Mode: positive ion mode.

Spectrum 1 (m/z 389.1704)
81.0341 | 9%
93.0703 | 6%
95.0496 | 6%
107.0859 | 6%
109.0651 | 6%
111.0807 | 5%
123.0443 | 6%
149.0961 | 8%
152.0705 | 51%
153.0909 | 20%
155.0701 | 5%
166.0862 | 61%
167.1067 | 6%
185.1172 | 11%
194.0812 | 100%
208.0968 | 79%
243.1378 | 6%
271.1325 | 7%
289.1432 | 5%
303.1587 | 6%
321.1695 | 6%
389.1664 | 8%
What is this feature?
Ion C20H25N2O6+, likely [M+H]+ of C20H24N2O6; structure open. Confidence 0.82. tR 379 s.
Fragment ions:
m/z 321.1695 C18H25O5+ (C2N2O lost)
m/z 303.1587 C18H23O4+ (C2H2N2O2 lost)
m/z 289.1432 C17H21O4+ (C3H4N2O2 lost)
m/z 271.1325 C17H19O3+ (C3H6N2O3 lost)
m/z 243.1378 C16H19O2+ (C4H6N2O4 lost)
m/z 208.0968 C11H14NO3+ (C9H11NO3 lost)
m/z 194.0812 C10H12NO3+ (C10H13NO3 lost)
m/z 185.1172 C10H17O3+
m/z 167.1067 C10H15O2+
m/z 166.0862 C9H12NO2+
m/z 155.0701 C8H11O3+
m/z 153.0909 C9H13O2+
m/z 152.0705 C8H10NO2+
m/z 149.0961 C10H13O+
m/z 123.0443 C7H7O2+
m/z 111.0807 C7H11O+
m/z 109.0651 C7H9O+
m/z 107.0859 C8H11+
m/z 95.0496 C6H7O+
m/z 93.0703 C7H9+
m/z 81.0341 C5H5O+
Ranked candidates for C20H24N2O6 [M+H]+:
COC(=O)CCc1c(Cc2[nH]c(C=O)c(C)c2CCC(=O)O)[nH]c(C=O)c1C 0.45
something else 0.55

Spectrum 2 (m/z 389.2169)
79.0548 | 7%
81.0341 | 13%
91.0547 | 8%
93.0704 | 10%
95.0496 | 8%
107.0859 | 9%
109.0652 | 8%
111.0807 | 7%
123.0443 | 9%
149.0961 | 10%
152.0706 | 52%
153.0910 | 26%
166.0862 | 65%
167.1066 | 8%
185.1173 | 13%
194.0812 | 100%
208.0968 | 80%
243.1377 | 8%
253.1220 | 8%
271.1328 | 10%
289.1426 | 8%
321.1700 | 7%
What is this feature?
Tentative composition C19H33O8+. A better scan would help confirm this. Much of the strong signal is not assigned to this ion. tR 380 s.

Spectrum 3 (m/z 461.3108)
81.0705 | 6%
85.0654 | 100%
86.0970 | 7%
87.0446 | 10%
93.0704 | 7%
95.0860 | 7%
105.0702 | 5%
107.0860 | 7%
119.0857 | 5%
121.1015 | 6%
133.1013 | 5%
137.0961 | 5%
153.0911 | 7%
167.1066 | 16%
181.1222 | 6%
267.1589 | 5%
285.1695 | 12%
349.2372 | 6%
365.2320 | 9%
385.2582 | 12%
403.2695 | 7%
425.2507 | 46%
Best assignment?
Fragments with one fitting formula: 153.0911 C9H13O2+, 119.0857 C9H11+, 107.0860 C8H11+, 105.0702 C8H9+, 95.0860 C7H11+, 93.0704 C7H9+, 87.0446 C4H7O2+, 86.0970 C5H12N+, 85.0654 C5H9O+. Formula: undetermined. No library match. tR 378 s.

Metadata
Source given for the study: environmental samples
MS platform: Q Exactive
Method: positive mode
Material: seawater dissolved organic matter
Extract: PPL solid-phase extraction
Title: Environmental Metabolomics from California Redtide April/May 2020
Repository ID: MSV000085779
